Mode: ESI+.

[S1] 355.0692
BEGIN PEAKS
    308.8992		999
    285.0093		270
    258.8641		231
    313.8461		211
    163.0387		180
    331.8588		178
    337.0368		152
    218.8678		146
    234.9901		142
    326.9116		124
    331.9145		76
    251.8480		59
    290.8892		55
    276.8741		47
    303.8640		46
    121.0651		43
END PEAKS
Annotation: Reads as inorganic or metal-containing ion. (p = 0.80). Eluted at 32 s.

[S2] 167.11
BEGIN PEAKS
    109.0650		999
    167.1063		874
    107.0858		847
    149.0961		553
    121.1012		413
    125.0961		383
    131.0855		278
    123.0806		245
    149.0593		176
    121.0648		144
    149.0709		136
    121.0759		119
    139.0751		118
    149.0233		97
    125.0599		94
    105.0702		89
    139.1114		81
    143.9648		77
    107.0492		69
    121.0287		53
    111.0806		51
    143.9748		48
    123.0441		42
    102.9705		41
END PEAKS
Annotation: Formula: undetermined. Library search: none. Eluted at 37 s.

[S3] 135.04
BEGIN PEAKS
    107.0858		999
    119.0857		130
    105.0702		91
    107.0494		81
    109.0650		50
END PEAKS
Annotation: Formula: undetermined. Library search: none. Eluted at 30 s.

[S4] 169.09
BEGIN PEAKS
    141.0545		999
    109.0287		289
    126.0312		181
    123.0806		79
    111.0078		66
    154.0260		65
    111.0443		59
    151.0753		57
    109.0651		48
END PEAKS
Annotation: Formula: undetermined. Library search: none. Eluted at 37 s.

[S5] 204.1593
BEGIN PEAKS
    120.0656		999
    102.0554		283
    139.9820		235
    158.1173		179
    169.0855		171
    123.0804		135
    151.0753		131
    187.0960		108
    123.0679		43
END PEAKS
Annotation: Small ions: 158.1173 C8H16NO2+, 120.0656 C4H10NO3+, 102.0554 C4H8NO2+. Formula: undetermined. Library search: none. Eluted at 34 s.

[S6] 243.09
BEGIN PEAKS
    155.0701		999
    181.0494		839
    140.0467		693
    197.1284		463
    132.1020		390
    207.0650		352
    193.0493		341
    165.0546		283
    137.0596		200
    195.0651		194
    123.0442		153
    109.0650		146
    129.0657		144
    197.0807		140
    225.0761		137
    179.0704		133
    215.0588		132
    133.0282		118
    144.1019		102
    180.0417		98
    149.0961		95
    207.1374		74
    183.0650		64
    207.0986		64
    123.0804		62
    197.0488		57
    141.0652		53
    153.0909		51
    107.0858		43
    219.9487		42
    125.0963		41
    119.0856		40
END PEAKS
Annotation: Small ions: 149.0961 C10H13O+, 141.0652 C6H9N2O2+, 129.0657 C5H9N2O2+, 123.0804 C8H11O+, 123.0442 C7H7O2+, 109.0650 C7H9O+. Formula: undetermined. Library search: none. Eluted at 36 s.

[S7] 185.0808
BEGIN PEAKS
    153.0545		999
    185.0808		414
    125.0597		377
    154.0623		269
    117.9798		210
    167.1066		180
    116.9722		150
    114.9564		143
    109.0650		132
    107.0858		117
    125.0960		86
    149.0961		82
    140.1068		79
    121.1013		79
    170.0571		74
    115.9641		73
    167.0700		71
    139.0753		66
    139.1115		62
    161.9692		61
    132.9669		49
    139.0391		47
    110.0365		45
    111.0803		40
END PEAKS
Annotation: Small ions: 153.0545 C8H9O3+, 125.0960 C8H13O+, 125.0597 C7H9O2+, 109.0650 C7H9O+, 107.0858 C8H11+. Formula: undetermined. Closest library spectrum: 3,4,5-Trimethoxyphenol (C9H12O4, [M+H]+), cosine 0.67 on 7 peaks; too weak to name it. Eluted at 34 s.

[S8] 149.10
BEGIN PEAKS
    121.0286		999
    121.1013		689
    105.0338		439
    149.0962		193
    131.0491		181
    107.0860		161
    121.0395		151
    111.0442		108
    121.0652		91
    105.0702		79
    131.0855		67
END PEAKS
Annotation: Formula: undetermined. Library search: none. Eluted at 31 s.

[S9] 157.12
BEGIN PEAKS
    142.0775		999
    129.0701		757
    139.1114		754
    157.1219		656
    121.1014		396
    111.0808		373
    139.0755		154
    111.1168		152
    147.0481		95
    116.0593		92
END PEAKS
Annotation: Small ions: 111.0808 C7H11O+. Formula: undetermined. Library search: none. Eluted at 31 s.

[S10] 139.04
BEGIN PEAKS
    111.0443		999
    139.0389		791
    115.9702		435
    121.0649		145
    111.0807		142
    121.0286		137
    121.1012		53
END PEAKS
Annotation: Small ions: 111.0443 C6H7O2+. Formula: undetermined. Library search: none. Eluted at 36 s.

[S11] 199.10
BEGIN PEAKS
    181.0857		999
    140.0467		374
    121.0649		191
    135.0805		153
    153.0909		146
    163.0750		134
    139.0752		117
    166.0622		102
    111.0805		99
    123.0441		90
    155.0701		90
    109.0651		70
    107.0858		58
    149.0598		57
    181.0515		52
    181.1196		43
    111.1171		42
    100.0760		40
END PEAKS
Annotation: Small ions: 107.0858 C8H11+. Formula: undetermined. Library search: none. Eluted at 37 s.

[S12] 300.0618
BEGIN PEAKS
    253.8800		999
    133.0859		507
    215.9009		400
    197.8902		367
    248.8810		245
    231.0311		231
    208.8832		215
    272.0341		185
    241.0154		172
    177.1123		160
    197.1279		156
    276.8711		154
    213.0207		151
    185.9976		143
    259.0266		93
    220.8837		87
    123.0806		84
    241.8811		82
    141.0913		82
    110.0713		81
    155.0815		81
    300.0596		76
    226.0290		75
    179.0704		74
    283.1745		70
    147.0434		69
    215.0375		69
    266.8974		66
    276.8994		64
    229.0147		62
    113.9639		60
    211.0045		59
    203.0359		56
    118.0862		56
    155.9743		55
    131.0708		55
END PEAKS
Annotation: Small ions: 141.0913 C8H13O2+, 131.0708 C6H11O3+, 123.0806 C8H11O+, 118.0862 C5H12NO2+. Formula: undetermined. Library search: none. Eluted at 32 s.

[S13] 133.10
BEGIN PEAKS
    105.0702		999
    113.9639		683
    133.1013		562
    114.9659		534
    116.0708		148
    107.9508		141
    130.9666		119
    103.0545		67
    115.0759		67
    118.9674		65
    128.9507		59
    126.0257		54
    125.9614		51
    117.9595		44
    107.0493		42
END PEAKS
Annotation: Small ions: 105.0702 C8H9+, 103.0545 C8H7+. Formula: undetermined. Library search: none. Eluted at 32 s.

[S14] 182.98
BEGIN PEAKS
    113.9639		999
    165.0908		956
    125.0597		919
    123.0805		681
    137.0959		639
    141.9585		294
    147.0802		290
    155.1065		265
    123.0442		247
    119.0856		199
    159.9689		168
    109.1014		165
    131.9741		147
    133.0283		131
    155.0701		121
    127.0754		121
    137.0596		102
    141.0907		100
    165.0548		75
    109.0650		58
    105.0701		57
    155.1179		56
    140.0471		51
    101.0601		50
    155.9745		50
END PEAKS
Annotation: Reads as inorganic or metal-containing ion. This scan alone may not settle the call. (p = 0.78). Eluted at 36 s.

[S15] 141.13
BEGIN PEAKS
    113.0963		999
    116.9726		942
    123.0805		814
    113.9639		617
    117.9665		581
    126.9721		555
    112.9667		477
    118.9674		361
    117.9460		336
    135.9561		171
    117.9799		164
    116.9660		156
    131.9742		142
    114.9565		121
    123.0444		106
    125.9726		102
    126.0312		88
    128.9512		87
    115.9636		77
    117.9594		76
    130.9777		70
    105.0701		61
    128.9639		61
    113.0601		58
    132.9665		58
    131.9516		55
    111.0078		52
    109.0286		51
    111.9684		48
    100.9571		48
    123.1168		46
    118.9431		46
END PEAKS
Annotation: Formula: undetermined. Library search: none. Eluted at 32 s.

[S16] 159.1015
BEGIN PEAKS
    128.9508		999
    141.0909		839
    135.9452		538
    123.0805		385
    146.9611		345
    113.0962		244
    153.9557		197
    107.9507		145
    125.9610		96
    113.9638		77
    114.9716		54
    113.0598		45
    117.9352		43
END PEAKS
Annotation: Small ions: 141.0909 C8H13O2+, 113.0962 C7H13O+. Formula: undetermined. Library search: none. Eluted at 35 s.

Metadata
Organisms in the study include: Homo sapiens, Felis catus
Mass spectrometer: qExactive
Method: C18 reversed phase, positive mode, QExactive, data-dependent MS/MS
Extract: 70% methanol swab extract
Dataset: Fermentation Festival Samples GNPS
